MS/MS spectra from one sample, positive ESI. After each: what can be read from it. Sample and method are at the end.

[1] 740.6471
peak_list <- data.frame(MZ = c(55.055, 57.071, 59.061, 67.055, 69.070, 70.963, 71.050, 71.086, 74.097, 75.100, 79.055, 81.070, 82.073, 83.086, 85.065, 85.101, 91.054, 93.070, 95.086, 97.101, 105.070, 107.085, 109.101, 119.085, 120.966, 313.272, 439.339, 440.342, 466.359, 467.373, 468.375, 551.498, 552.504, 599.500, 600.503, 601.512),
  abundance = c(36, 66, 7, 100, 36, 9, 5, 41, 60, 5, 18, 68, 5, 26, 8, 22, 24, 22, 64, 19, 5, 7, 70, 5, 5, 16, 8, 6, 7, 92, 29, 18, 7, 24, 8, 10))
Low-mass fragments fit 119.085 C9H11+, 109.101 C8H13+, 107.085 C8H11+, 105.070 C8H9+, 97.101 C7H13+, 95.086 C7H11+, 93.070 C7H9+, 91.054 C7H7+, 85.101 C6H13+, 85.065 C5H9O+, 83.086 C6H11+, 81.070 C6H9+, 79.055 C6H7+, 74.097 C4H12N+, 71.086 C5H11+, 71.050 C4H7O+, 69.070 C5H9+, 67.055 C5H7+, 59.061 C2H7N2+, 57.071 C4H9+, 55.055 C4H7+. Possible markers: 91.054 (benzyl or tropylium). Formula: undetermined. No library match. RT = 320 s

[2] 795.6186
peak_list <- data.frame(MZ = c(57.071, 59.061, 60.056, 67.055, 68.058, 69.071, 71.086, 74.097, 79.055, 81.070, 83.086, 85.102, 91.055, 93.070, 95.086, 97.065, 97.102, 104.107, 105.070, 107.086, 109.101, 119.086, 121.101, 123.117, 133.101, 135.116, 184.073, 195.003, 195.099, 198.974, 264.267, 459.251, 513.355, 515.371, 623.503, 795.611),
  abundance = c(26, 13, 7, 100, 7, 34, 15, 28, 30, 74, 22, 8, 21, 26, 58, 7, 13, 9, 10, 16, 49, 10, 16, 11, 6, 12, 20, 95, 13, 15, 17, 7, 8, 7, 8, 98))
Low-mass fragments fit 135.116 C10H15+, 133.101 C10H13+, 123.117 C9H15+, 121.101 C9H13+, 119.086 C9H11+, 109.101 C8H13+, 107.086 C8H11+, 105.070 C8H9+, 104.107 C5H14NO+, 97.102 C7H13+, 97.065 C6H9O+, 95.086 C7H11+, 93.070 C7H9+, 91.055 C7H7+, 85.102 C6H13+, 83.086 C6H11+, 81.070 C6H9+, 79.055 C6H7+, 74.097 C4H12N+, 71.086 C5H11+, 69.071 C5H9+, 67.055 C5H7+, 59.061 C2H7N2+, 57.071 C4H9+. Possible markers: 91.055 (benzyl or tropylium). Formula: undetermined. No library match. RT = 321 s

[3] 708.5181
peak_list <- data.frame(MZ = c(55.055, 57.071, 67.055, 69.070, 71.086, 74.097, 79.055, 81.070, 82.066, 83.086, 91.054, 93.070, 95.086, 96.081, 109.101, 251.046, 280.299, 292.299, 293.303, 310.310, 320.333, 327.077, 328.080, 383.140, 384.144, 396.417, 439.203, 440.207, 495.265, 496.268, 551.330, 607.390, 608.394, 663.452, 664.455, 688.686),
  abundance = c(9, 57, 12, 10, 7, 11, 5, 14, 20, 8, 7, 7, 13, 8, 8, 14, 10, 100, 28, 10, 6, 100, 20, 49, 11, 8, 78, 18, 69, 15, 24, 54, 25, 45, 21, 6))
Low-mass fragments fit 109.101 C8H13+, 96.081 C6H10N+, 95.086 C7H11+, 93.070 C7H9+, 91.054 C7H7+, 83.086 C6H11+, 82.066 C5H8N+, 81.070 C6H9+, 74.097 C4H12N+, 71.086 C5H11+, 69.070 C5H9+, 67.055 C5H7+, 57.071 C4H9+, 55.055 C4H7+. Formula: undetermined. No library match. RT = 321 s

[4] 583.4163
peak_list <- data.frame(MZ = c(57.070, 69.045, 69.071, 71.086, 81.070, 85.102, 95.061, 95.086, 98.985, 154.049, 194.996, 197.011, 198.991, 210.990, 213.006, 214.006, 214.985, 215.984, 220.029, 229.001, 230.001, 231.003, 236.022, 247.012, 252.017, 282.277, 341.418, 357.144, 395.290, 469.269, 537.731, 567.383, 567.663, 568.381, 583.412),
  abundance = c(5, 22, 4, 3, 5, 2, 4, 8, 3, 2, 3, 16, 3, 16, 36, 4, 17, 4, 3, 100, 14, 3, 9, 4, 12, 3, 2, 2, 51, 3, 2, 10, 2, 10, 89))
Low-mass fragments fit 95.086 C7H11+, 69.045 C3H5N2+. Formula: undetermined. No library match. RT = 322 s

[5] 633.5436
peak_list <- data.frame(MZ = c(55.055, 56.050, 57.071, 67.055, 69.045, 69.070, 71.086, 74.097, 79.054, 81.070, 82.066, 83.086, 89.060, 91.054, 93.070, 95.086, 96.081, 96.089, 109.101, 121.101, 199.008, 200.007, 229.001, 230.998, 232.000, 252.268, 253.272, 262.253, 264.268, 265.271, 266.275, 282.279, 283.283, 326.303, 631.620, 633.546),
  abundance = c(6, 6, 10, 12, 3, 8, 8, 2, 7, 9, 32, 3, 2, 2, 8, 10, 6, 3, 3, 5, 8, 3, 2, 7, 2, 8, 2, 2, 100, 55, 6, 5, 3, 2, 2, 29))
Low-mass fragments fit 96.081 C6H10N+, 95.086 C7H11+, 93.070 C7H9+, 82.066 C5H8N+, 81.070 C6H9+, 79.054 C6H7+, 71.086 C5H11+, 69.070 C5H9+, 67.055 C5H7+, 57.071 C4H9+, 56.050 C3H6N+, 55.055 C4H7+. Formula: undetermined. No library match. RT = 322 s

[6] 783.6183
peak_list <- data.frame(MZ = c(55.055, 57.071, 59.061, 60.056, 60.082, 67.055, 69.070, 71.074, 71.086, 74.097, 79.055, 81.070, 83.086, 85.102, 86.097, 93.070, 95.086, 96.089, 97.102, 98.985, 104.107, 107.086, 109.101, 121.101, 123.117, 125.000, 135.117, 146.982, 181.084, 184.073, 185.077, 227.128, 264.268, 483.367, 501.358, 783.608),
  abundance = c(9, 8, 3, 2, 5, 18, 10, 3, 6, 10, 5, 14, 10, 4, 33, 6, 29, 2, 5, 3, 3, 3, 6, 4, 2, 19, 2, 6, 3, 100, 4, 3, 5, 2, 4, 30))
Low-mass fragments fit 109.101 C8H13+, 97.102 C7H13+, 95.086 C7H11+, 93.070 C7H9+, 86.097 C5H12N+, 83.086 C6H11+, 81.070 C6H9+, 74.097 C4H12N+, 71.086 C5H11+, 69.070 C5H9+, 67.055 C5H7+, 60.082 C3H10N+, 57.071 C4H9+, 55.055 C4H7+. Formula: undetermined. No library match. RT = 322 s

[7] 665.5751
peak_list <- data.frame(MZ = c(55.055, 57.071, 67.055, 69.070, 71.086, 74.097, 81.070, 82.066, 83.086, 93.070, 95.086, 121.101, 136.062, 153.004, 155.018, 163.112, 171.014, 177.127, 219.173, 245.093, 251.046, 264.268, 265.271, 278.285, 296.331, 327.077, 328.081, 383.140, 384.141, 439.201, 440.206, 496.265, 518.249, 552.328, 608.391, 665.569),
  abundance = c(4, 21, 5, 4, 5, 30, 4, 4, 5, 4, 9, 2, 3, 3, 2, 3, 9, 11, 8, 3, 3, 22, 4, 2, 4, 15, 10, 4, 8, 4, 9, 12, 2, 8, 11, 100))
Low-mass fragments fit 121.101 C9H13+, 95.086 C7H11+, 93.070 C7H9+, 83.086 C6H11+, 82.066 C5H8N+, 81.070 C6H9+, 74.097 C4H12N+, 71.086 C5H11+, 69.070 C5H9+, 67.055 C5H7+, 57.071 C4H9+, 55.055 C4H7+. Formula: undetermined. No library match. RT = 322 s

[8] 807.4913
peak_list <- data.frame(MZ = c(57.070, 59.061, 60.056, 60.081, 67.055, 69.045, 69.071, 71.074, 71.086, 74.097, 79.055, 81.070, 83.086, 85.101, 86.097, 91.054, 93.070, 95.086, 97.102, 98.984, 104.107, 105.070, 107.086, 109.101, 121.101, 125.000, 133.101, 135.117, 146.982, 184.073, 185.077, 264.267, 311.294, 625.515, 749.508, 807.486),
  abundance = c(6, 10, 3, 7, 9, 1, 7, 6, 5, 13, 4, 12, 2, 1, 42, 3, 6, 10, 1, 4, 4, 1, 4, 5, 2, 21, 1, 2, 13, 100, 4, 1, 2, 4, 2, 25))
Low-mass fragments fit 109.101 C8H13+, 95.086 C7H11+, 93.070 C7H9+, 86.097 C5H12N+, 81.070 C6H9+, 74.097 C4H12N+, 69.071 C5H9+, 67.055 C5H7+, 60.081 C3H10N+, 59.061 C2H7N2+, 57.070 C4H9+. Formula: undetermined. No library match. RT = 323 s

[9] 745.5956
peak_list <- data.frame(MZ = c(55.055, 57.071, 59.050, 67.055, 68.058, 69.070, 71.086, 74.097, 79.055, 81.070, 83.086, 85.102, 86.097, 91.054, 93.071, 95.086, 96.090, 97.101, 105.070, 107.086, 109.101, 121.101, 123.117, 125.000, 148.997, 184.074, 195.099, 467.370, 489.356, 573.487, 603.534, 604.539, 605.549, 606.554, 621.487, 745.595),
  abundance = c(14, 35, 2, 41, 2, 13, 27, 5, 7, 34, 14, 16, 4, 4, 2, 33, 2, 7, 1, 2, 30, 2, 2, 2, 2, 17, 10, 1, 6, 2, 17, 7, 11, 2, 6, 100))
Low-mass fragments fit 123.117 C9H15+, 121.101 C9H13+, 109.101 C8H13+, 107.086 C8H11+, 97.101 C7H13+, 95.086 C7H11+, 93.071 C7H9+, 91.054 C7H7+, 86.097 C5H12N+, 85.102 C6H13+, 83.086 C6H11+, 81.070 C6H9+, 79.055 C6H7+, 74.097 C4H12N+, 71.086 C5H11+, 69.070 C5H9+, 67.055 C5H7+, 57.071 C4H9+, 55.055 C4H7+. Candidate ion formulas, none certain: C41H81N2O9+ 0.24. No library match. RT = 324 s

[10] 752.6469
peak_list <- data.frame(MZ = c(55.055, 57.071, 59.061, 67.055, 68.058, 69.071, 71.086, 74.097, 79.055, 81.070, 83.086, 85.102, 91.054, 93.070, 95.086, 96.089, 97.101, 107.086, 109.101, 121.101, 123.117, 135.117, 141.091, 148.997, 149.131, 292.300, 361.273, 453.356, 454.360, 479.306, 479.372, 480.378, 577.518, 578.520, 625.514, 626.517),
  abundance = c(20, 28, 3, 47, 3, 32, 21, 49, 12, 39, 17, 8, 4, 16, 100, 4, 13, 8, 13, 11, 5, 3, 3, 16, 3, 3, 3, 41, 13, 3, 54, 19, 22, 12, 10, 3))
Low-mass fragments fit 121.101 C9H13+, 109.101 C8H13+, 107.086 C8H11+, 97.101 C7H13+, 95.086 C7H11+, 93.070 C7H9+, 85.102 C6H13+, 83.086 C6H11+, 81.070 C6H9+, 79.055 C6H7+, 74.097 C4H12N+, 71.086 C5H11+, 69.071 C5H9+, 67.055 C5H7+, 57.071 C4H9+, 55.055 C4H7+. Formula: undetermined. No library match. RT = 324 s

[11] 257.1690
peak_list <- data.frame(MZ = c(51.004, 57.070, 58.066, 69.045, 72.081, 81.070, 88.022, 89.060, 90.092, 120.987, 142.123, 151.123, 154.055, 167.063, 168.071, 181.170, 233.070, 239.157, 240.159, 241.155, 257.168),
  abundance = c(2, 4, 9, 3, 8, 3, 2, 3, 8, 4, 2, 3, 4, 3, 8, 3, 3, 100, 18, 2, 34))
Low-mass fragments fit 90.092 C4H12NO+, 72.081 C4H10N+, 58.066 C3H8N+. Formula: undetermined. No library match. RT = 325 s

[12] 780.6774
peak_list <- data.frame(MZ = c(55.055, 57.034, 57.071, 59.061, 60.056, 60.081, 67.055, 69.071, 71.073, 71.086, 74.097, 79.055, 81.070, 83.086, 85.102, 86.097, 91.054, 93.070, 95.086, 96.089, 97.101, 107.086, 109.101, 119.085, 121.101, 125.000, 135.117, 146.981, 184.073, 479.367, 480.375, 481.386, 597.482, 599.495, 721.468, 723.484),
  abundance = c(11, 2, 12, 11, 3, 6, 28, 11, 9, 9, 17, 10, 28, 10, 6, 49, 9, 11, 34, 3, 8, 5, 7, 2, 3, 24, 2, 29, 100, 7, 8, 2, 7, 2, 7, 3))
Low-mass fragments fit 109.101 C8H13+, 97.101 C7H13+, 95.086 C7H11+, 93.070 C7H9+, 91.054 C7H7+, 86.097 C5H12N+, 85.102 C6H13+, 83.086 C6H11+, 81.070 C6H9+, 79.055 C6H7+, 74.097 C4H12N+, 71.086 C5H11+, 69.071 C5H9+, 67.055 C5H7+, 60.081 C3H10N+, 59.061 C2H7N2+, 57.071 C4H9+, 55.055 C4H7+. Formula: undetermined. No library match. RT = 325 s

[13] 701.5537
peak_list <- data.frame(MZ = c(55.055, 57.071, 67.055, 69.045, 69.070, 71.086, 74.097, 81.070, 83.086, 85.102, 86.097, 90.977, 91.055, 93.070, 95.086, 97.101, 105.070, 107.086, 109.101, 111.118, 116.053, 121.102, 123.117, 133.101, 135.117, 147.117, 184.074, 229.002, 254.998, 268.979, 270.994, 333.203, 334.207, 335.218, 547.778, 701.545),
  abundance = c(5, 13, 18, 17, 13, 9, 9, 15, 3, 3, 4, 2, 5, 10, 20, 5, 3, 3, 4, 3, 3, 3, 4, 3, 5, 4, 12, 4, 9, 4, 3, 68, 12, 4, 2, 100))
Low-mass fragments fit 147.117 C11H15+, 135.117 C10H15+, 123.117 C9H15+, 109.101 C8H13+, 105.070 C8H9+, 97.101 C7H13+, 95.086 C7H11+, 93.070 C7H9+, 91.055 C7H7+, 86.097 C5H12N+, 81.070 C6H9+, 74.097 C4H12N+, 71.086 C5H11+, 69.070 C5H9+, 69.045 C3H5N2+, 67.055 C5H7+, 57.071 C4H9+, 55.055 C4H7+. Formula: undetermined. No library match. RT = 326 s

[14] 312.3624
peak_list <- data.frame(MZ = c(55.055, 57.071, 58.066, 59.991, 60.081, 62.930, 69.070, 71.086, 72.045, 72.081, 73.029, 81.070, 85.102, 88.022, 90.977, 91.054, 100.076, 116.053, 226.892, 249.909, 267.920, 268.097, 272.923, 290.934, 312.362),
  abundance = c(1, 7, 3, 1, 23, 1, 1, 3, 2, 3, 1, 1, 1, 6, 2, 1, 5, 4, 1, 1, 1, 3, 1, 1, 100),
  ion = c(NA, "C4H9+", "C3H8N+", NA, "C3H10N+", NA, NA, "C5H11+", NA, "C4H10N+", NA, NA, NA, NA, NA, NA, NA, NA, NA, NA, NA, NA, NA, NA, "C21H46N+ (precursor)"))
Tentatively trimethyl(octadecyl)azanium, CCCCCCCCCCCCCCCCCC[N+](C)(C)C or a related isomer (C21H46N, [M]+). Likely class: Organonitrogen compounds. (p = 0.67). RT = 326 s.
Ranked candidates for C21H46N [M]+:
  trimethyl(octadecyl)azanium, CCCCCCCCCCCCCCCCCC[N+](C)(C)C: 0.67
  none of these: 0.33

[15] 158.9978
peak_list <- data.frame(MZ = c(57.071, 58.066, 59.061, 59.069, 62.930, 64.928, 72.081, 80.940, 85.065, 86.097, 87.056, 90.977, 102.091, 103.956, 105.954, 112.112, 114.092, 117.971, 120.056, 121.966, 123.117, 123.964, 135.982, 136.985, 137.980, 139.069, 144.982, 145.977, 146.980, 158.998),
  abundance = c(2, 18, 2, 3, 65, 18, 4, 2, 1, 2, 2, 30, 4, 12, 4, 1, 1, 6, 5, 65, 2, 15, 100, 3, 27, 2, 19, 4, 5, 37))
Likely inorganic or metal-containing ion. (p = 0.80). RT = 327 s

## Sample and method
MS platform: Q Exactive Plus
Study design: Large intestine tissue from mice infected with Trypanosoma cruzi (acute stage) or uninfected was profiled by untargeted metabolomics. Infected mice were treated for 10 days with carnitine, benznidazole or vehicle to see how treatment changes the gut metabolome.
This injection: method: C8 reverse phase, positive mode ddMS2, Q Exactive Plus; run type: standard
Project: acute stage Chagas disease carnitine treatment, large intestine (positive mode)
